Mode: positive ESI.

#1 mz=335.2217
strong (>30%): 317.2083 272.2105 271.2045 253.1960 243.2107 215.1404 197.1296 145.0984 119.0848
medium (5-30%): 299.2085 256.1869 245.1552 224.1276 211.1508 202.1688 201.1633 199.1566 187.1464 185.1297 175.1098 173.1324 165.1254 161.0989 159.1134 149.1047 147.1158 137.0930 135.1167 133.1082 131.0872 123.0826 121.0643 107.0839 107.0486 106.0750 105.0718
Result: Likely formula C20H30O4 ([M+H]+, ion C20H31O4+). Retention 5.2 min.

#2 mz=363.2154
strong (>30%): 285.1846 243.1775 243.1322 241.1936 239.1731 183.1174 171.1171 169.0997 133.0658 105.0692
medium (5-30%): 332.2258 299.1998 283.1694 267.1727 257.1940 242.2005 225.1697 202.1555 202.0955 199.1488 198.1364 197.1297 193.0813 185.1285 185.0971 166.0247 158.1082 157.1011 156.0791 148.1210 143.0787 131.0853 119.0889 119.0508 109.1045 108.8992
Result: Likely formula C21H30O5 ([M+H]+, ion C21H31O5+). Estimated probability 0.82. Retention 5.3 min.
Peak assignments: 299.1998 C20H27O2+ | 285.1846 C19H25O2+ | 283.1694 C19H23O2+ | 267.1727 C19H23O+ | 241.1936 C18H25+ | 199.1488 C15H19+ | 185.0971 C13H13O+ | 183.1174 C14H15+ | 171.1171 C13H15+ | 169.0997 C13H13+ | 157.1011 C12H13+ | 133.0658 C9H9O+ | 131.0853 C10H11+ | 105.0692 C8H9+

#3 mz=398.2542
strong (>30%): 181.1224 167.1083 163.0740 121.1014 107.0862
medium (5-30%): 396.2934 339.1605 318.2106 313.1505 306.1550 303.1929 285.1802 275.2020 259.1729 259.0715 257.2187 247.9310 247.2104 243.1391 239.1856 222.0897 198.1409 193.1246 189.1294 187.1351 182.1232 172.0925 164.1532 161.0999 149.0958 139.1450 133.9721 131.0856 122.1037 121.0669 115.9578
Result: Ion formula probably C21H36NO6+. Estimated probability 0.60. Retention 5.4 min.
Peak assignments: 303.1929 C19H27O3+ | 275.2020 C18H27O2+ | 181.1224 C11H17O2+ | 163.0740 C10H11O2+ | 149.0958 C10H13O+ | 133.9721 C2NO6+ | 131.0856 C10H11+ | 121.1014 C9H13+ | 107.0862 C8H11+

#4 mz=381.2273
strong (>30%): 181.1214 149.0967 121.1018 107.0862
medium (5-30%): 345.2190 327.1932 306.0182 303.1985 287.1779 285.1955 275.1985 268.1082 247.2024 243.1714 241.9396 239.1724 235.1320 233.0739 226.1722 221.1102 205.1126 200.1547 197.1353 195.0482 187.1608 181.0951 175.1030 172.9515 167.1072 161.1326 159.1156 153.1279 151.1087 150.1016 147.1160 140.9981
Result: Ion formula probably C21H33O6+. This ion alone may not settle the call. Estimated probability 0.79. Retention 5.4 min.
Peak assignments: 327.1932 C21H27O3+ | 275.1985 C18H27O2+ | 235.1320 C14H19O3+ | 181.1214 C11H17O2+ | 167.1072 C10H15O2+ | 161.1326 C12H17+ | 159.1156 C12H15+ | 153.1279 C10H17O+ | 149.0967 C10H13O+ | 147.1160 C11H15+ | 121.1018 C9H13+ | 107.0862 C8H11+

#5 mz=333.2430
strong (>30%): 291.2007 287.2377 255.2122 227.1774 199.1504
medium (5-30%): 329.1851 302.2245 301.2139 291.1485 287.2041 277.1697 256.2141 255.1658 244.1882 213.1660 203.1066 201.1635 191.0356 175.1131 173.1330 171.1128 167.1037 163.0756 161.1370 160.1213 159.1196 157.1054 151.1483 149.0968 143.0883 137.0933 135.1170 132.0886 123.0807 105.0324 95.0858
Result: Ion formula probably C21H33O3+. Much of the strong signal is not assigned to this ion. Retention 5.5 min.

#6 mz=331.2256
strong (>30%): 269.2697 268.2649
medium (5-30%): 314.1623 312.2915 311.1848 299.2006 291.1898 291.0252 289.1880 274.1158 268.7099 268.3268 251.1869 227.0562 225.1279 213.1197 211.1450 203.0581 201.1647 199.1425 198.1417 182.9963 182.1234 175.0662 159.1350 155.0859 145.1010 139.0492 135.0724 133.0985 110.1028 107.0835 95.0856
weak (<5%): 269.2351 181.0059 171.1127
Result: Ion formula probably C21H31O3+. Much of the strong signal is not assigned to this ion. Retention 5.6 min.

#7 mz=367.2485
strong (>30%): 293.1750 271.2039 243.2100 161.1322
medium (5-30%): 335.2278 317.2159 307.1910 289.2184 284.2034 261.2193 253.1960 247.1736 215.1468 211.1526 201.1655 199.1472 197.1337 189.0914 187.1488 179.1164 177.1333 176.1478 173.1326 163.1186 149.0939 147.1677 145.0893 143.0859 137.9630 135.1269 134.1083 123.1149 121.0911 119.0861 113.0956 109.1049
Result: Ion formula probably C21H35O5+. Estimated probability 0.58. Retention 5.7 min.
Peak assignments: 307.1910 C18H27O4+ | 293.1750 C17H25O4+ | 271.2039 C19H27O+ | 261.2193 C18H29O+ | 253.1960 C19H25+ | 243.2100 C18H27+ | 199.1472 C15H19+ | 197.1337 C15H17+ | 189.0914 C12H13O2+ | 187.1488 C14H19+ | 173.1326 C13H17+ | 161.1322 C12H17+ | 143.0859 C11H11+ | 119.0861 C9H11+ | 113.0956 C7H13O+

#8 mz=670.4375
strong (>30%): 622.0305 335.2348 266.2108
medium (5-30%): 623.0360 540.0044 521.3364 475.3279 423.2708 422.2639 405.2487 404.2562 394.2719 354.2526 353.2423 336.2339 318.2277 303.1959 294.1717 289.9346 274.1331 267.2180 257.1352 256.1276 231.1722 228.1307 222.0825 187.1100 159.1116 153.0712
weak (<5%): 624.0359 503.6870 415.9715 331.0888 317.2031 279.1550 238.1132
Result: Likely formula C33H59N5O9 ([M+H]+, ion C33H60N5O9+). Likely class: Peptidomimetics. Estimated probability 0.75. Retention 5.8 min.
Possible structures for C33H59N5O9 [M+H]+ (probability): Stephensiolide I, CCCCCCCCCCCC(=O)NC1C(=O)NC(CO)C(=O)NC(CO)C(=O)NC(C(C)C)C(=O)NC(C(C)CC)C(=O)OC1C, p=0.38 | none of these, p=0.62
Peak assignments: 422.2639 C22H36N3O5+ | 404.2562 C22H34N3O4+ | 394.2719 C21H36N3O4+ | 354.2526 C22H32N3O+ | 353.2423 C19H33N2O4+ | 336.2339 C23H30NO+ | 331.0888 C11H15N4O8+ | 317.2031 C22H25N2+ | 303.1959 C19H27O3+ | 279.1550 C11H23N2O6+ | 267.2180 C14H27N4O+ | 266.2108 C16H28NO2+ | 257.1352 C8H21N2O7+ | 256.1276 C11H18N3O4+ | 238.1132 C6H16N5O5+ | 228.1307 C5H18N5O5+ | 222.0825 C5H12N5O5+ | 159.1116 C7H15N2O2+

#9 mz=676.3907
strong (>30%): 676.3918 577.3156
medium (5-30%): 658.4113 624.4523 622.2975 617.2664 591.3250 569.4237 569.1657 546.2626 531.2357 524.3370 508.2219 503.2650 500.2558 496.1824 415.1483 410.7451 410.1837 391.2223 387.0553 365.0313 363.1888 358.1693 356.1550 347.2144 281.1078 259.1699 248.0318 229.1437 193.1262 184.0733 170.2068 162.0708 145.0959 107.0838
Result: By mass alone: 145.0959 C6H13N2O2+. Retention 6.0 min.

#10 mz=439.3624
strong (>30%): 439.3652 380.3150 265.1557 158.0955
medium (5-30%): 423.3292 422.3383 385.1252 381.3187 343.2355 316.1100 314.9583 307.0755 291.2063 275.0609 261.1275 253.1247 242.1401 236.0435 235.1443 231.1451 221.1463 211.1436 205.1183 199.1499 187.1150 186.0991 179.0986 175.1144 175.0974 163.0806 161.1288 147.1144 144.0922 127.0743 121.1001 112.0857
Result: Ranked ion formulas (unconfirmed): C24H47N4O3+ 0.50. Retention 6.0 min.

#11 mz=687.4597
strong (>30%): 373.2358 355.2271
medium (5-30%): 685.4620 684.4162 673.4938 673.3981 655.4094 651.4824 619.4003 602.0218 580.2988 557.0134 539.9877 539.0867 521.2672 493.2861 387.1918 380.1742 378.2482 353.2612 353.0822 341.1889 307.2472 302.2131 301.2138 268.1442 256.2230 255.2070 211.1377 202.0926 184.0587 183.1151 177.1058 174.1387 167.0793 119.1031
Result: Neutral losses: HCl to 651.4824, C5H8 to 619.4003. Retention 6.6 min.

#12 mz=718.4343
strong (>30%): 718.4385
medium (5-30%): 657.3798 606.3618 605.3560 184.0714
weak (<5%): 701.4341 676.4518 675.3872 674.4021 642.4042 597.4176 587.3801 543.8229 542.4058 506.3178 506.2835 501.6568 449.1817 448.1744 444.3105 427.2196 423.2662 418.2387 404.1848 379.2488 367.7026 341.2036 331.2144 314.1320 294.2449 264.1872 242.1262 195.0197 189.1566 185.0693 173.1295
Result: Neutral losses: C6H8O6 to 542.4058. Ranked ion formulas (unconfirmed): C34H65NNaO13+ 0.09. Retention 6.7 min.

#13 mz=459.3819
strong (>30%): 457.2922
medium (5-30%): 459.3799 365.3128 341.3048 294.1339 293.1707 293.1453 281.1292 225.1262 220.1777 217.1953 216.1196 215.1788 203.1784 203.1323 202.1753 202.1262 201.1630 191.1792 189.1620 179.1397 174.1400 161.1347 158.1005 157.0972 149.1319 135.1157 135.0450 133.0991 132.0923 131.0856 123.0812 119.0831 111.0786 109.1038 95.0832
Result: Ion formula probably C30H51O3+. Much of the strong signal is not assigned to this ion. Retention 7.1 min.

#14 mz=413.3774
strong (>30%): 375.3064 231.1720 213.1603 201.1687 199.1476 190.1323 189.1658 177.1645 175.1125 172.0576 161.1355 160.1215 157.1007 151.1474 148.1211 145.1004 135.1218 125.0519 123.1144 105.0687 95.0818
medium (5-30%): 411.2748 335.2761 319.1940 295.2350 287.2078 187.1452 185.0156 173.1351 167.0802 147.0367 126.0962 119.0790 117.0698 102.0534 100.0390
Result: Composition C29H49O+; not identified further. Much of the strong signal is not assigned to this ion. Retention 7.5 min.

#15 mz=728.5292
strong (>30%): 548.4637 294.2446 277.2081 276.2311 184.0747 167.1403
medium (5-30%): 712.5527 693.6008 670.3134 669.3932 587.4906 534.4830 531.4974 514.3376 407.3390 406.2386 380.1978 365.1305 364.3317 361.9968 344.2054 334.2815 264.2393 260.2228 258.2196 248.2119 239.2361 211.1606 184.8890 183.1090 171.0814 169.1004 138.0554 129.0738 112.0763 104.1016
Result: Neutral losses: C6H12O6 to 548.4637. By mass alone: 138.0554 C7H8NO2+, 112.0763 C6H10NO+. Retention 7.9 min.

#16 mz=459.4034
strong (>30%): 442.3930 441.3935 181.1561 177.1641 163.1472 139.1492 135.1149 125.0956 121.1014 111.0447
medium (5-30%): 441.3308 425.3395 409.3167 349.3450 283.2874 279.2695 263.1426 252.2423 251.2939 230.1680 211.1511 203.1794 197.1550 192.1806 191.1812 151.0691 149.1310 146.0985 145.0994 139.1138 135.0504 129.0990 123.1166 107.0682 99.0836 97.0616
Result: Neutral losses: H2O to 441.3935. By mass alone: 139.1492 C10H19+, 123.1166 C9H15+, 121.1014 C9H13+, 111.0447 C6H7O2+. Retention 7.9 min.

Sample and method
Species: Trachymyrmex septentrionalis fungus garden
Mass spectrometer: maXis
Study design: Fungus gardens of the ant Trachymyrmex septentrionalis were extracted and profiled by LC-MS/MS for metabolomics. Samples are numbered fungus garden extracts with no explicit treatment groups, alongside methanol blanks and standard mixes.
Extract: DCM:MeOH 2:1
Method: C18 UHPLC, maXis Q-TOF ESI
Material: fungus garden
Dataset: 20180213 NSF FGA metadata MassIVE
Tags: Fungus-growing Ants, Trachymyrmex septentrionalis
